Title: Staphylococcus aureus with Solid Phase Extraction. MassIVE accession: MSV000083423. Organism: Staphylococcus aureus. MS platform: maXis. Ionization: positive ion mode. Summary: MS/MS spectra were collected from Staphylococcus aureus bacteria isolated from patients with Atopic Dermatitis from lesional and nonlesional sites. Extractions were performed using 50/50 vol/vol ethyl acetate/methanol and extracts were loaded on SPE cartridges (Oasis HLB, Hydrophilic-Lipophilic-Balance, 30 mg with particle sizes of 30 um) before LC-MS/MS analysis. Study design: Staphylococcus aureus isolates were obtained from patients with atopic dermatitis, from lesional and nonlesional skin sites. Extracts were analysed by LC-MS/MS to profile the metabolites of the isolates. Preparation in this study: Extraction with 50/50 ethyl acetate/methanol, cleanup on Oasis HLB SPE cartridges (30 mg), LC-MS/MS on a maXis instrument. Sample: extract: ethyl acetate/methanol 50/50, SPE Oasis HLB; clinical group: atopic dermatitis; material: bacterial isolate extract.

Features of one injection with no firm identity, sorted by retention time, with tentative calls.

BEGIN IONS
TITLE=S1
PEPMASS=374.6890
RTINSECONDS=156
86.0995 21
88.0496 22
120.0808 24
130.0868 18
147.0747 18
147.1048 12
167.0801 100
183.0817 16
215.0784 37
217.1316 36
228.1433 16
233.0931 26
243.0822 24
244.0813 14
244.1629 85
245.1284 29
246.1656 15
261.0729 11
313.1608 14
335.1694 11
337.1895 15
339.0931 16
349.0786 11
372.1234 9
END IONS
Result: By mass alone: 147.0747 C5H11N2O3+, 120.0808 C8H10N+. Possible markers: 120.0808 (phenylalanine immonium). Formula: undetermined. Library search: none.

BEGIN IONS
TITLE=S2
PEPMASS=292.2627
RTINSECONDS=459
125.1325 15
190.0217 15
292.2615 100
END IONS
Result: Best ion formula, uncertain: C17H35NNaO+. This ion alone may not settle the call. (p = 0.70).
Assigned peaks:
  m/z 292.2615 C17H35NNaO+ precursor
  m/z 125.1325 C9H17+

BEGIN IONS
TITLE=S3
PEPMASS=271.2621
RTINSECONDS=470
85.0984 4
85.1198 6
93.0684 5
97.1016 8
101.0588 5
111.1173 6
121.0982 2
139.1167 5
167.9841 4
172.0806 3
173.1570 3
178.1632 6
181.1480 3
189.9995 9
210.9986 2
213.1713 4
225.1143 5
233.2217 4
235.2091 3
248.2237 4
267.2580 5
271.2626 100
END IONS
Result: By mass alone: 111.1173 C8H15+, 97.1016 C7H13+. Formula: undetermined. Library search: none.

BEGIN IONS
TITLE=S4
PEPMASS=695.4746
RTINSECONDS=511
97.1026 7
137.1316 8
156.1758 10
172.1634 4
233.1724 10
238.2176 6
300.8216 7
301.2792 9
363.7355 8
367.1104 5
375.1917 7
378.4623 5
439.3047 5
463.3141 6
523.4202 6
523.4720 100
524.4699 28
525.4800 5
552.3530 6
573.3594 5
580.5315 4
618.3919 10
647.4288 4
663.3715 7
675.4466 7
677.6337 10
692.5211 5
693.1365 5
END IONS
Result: By mass alone: 156.1758 C10H22N+, 97.1026 C7H13+. Formula: undetermined. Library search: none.

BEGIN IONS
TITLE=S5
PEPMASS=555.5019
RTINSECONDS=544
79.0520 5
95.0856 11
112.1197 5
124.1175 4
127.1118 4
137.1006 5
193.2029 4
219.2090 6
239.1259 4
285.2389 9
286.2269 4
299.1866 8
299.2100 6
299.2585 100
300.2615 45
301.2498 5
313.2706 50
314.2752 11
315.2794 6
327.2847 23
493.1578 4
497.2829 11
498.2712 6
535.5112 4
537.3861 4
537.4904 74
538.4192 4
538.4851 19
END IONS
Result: Best ion formula, uncertain: C34H67O5+. Class: Glycerolipids. (p = 0.62).
Assigned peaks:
  m/z 537.4904 C34H65O4+
  m/z 327.2847 C20H39O3+
  m/z 313.2706 C19H37O3+
  m/z 301.2498 C21H33O+
  m/z 299.2585 C18H35O3+
  m/z 285.2389 C17H33O3+
  m/z 219.2090 C16H27+
  m/z 127.1118 C8H15O+
  m/z 95.0856 C7H11+
